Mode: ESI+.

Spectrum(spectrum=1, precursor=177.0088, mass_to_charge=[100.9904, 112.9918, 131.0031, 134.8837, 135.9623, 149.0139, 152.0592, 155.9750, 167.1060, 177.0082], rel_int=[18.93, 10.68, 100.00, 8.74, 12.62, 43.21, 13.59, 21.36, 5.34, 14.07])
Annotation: Neutral losses: CO to 149.0139, CH2O2 to 131.0031, CH2O2 + H2O to 112.9918. No formula scored well. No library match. Retention time: 469 s.

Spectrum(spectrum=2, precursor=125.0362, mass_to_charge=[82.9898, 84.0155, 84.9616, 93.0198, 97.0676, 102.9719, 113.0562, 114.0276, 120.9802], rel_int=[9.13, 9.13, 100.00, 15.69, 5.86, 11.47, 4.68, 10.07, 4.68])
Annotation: C3H10O3P+; most likely C3H9O3P as [M+H]+. No structure assigned. Some main peaks are unassigned, so the spectrum may be mixed. Retention time: 194 s.

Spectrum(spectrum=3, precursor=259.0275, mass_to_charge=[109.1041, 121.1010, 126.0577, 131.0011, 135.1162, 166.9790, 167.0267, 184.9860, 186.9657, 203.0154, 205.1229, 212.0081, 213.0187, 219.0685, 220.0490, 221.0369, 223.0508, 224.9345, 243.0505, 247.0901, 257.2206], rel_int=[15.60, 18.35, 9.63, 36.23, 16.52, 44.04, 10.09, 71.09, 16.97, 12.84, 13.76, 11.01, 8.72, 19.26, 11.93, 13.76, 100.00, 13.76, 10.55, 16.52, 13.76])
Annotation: Neutral losses: HCl to 223.0508. No formula scored well. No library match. Retention time: 145 s.

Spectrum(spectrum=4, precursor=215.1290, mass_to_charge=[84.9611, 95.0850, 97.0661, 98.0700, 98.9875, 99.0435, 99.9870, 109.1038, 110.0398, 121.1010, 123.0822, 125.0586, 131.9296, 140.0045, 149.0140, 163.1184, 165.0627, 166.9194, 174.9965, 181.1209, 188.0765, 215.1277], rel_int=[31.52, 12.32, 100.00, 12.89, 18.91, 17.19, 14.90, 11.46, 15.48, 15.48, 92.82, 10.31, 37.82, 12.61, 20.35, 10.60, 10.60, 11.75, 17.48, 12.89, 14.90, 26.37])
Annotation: Ion formula probably C11H19O4+. This spectrum alone may not be enough to confirm it. Some main peaks are unassigned, so the spectrum may be mixed. Retention time: 314 s.

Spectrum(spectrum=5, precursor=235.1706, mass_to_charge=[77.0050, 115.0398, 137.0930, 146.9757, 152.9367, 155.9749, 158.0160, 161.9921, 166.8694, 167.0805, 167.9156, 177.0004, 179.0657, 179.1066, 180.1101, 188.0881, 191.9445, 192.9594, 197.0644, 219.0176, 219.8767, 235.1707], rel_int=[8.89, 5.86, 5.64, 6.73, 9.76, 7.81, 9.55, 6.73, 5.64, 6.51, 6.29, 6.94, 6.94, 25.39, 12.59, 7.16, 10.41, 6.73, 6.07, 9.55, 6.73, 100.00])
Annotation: No formula scored well. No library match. Retention time: 502 s.

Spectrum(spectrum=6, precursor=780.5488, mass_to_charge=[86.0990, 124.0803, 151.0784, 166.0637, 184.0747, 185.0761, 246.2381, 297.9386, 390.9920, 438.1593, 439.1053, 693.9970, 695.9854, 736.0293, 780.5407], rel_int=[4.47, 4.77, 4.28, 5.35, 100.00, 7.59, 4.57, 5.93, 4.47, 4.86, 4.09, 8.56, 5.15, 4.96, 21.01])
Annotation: C44H79NO8P+; most likely C44H78NO8P as [M+H]+. No structure assigned. Likely class: Glycerophospholipids. This scan alone may not settle the call. Retention time: 571 s.
Fragment ions: m/z 184.0747 C12H10NO+; m/z 166.0637 C5H13NO3P+

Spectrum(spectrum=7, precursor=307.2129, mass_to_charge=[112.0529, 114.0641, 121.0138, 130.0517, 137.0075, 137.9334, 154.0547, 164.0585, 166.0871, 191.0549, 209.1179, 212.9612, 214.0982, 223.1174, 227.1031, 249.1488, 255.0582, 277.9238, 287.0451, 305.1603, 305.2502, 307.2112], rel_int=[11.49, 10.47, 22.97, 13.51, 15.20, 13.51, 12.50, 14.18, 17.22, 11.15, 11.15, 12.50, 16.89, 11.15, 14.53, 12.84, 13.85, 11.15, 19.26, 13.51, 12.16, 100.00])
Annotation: No formula scored well. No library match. Retention time: 336 s.

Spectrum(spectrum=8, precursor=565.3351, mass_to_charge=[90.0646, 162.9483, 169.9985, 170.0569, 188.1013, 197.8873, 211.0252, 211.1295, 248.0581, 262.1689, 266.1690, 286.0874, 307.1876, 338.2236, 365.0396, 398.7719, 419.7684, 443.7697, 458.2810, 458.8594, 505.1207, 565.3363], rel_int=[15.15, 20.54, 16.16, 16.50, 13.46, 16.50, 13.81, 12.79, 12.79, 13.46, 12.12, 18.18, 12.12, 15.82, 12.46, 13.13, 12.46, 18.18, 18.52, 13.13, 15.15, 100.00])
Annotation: Ion formula probably C31H49O9+. This scan alone may not settle the call. Some main peaks are unassigned, so the spectrum may be mixed. Retention time: 594 s.

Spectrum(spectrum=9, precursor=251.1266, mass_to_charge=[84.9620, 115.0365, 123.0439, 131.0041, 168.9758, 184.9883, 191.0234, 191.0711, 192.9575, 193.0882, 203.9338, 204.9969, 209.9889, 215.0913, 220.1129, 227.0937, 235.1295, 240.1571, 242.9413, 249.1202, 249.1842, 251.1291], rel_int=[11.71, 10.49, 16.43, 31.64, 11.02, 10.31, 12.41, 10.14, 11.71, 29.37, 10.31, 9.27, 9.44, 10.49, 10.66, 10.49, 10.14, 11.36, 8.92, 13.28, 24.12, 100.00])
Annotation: No formula scored well. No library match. Retention time: 482 s.

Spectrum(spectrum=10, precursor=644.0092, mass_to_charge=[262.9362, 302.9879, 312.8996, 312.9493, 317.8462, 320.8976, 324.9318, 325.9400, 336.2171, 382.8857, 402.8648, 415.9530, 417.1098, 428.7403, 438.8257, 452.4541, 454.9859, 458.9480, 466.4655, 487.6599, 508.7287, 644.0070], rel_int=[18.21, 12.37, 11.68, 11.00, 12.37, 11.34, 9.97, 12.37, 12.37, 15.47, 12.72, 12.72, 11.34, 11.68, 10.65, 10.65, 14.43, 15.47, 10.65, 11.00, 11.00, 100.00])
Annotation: Likely inorganic or metal-containing ion. Retention time: 286 s.

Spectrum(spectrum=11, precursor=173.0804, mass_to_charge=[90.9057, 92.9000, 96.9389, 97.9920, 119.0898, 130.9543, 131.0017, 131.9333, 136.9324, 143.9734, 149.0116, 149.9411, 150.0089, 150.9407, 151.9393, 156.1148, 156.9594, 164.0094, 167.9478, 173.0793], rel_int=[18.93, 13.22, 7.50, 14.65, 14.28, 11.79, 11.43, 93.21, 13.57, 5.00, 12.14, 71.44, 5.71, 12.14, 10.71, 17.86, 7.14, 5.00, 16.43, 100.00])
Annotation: Likely inorganic or metal-containing ion. Retention time: 489 s.

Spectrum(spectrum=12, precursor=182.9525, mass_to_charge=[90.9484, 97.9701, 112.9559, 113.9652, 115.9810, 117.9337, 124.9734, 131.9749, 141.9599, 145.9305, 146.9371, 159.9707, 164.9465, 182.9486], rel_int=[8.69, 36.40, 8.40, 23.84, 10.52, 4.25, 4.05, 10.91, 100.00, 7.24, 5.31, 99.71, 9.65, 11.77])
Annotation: Likely inorganic or metal-containing ion. Retention time: 139 s.

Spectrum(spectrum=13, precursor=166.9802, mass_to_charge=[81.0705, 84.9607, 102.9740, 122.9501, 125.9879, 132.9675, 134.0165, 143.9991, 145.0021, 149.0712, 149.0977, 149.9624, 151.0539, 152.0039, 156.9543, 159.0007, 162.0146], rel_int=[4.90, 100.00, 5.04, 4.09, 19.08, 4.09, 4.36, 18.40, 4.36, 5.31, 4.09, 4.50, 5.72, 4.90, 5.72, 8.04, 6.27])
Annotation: Probably not a sample metabolite as such: iron adduct ion, FeC6H7O2+. This scan alone may not settle the call. Retention time: 387 s.

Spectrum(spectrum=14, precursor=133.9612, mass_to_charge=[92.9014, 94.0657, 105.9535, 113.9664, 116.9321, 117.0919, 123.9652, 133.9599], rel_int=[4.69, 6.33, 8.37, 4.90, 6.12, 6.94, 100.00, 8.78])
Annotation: Likely inorganic or metal-containing ion. This scan alone may not settle the call. Retention time: 403 s.

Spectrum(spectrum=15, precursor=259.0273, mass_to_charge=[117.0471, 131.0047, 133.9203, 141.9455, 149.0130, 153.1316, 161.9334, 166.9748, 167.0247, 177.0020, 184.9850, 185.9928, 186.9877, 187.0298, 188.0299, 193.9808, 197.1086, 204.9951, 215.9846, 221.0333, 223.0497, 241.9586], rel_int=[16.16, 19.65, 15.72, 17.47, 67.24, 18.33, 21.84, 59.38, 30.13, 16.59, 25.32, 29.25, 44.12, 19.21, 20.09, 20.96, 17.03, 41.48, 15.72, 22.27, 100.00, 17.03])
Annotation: Neutral losses: HCl to 223.0497, 3 H2O to 204.9951. No formula scored well. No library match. Retention time: 333 s.

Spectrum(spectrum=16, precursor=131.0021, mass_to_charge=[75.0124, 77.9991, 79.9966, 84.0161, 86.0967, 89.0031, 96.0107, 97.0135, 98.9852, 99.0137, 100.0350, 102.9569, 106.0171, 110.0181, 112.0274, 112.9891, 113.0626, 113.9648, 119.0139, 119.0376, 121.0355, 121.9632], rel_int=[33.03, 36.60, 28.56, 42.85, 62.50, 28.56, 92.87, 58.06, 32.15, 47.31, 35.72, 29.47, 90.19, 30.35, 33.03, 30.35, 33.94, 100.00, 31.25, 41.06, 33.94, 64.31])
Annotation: Neutral losses: H2S to 97.0135. No formula scored well. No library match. Retention time: 255 s.

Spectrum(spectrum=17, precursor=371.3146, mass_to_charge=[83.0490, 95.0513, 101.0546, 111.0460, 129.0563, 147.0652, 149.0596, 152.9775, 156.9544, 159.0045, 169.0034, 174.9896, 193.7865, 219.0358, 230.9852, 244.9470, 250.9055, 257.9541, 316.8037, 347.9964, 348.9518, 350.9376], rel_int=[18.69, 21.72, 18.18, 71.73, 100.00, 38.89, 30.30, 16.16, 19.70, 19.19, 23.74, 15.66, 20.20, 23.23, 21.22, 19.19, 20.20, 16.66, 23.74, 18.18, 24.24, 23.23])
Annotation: Ion formula probably C22H43O4+. This scan alone may not settle the call. Some main peaks are unassigned, so the spectrum may be mixed. Retention time: 277 s.

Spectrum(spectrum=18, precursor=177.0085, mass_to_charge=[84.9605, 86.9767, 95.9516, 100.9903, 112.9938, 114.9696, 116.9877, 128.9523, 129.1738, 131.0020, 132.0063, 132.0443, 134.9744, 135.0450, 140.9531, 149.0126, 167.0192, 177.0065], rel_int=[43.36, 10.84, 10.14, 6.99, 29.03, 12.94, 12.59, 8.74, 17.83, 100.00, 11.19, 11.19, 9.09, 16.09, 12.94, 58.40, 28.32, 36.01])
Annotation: Neutral losses: CO to 149.0126, CH2O2 to 131.0020, C2H4O2 to 116.9877. No formula scored well. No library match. Retention time: 304 s.

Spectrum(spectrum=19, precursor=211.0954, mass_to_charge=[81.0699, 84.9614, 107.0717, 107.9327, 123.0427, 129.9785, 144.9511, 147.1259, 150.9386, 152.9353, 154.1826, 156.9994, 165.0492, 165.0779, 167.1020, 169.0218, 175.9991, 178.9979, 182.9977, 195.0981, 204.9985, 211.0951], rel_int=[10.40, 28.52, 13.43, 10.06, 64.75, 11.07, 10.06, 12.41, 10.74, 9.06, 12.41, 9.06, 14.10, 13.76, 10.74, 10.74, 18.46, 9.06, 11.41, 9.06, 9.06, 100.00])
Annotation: Ion formula probably C11H15O4+. This scan alone may not settle the call. Retention time: 221 s.

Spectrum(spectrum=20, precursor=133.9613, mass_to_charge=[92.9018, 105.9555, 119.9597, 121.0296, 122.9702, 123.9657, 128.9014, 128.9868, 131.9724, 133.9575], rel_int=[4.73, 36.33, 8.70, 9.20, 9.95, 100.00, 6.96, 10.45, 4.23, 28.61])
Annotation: Likely inorganic or metal-containing ion. This scan alone may not settle the call. Retention time: 430 s.

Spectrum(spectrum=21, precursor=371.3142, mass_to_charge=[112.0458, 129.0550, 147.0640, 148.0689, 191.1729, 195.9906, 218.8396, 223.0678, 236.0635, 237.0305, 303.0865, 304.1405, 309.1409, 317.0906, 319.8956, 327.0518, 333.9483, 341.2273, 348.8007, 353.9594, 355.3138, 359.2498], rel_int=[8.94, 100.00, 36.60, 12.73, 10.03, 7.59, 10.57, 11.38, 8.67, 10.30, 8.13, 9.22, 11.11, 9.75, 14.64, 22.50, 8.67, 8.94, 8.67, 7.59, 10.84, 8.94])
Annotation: Composition C22H43O4+; not identified further. This scan alone may not settle the call. Retention time: 164 s.

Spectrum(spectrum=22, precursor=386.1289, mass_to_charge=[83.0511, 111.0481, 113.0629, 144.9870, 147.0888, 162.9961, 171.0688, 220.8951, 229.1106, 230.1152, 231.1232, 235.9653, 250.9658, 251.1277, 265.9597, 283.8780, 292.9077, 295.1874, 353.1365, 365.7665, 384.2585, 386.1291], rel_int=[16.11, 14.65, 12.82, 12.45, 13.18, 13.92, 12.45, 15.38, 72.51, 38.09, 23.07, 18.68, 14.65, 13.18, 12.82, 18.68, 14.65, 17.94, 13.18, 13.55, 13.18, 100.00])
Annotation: No formula scored well. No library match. Retention time: 412 s.

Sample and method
MS platform: maXis 4G
Study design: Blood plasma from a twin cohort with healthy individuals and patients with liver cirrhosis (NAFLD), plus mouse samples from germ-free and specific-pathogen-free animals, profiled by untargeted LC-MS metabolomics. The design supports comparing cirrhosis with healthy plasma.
This injection: run type: blank
Title: Nobel twin study blood plasma
Accession: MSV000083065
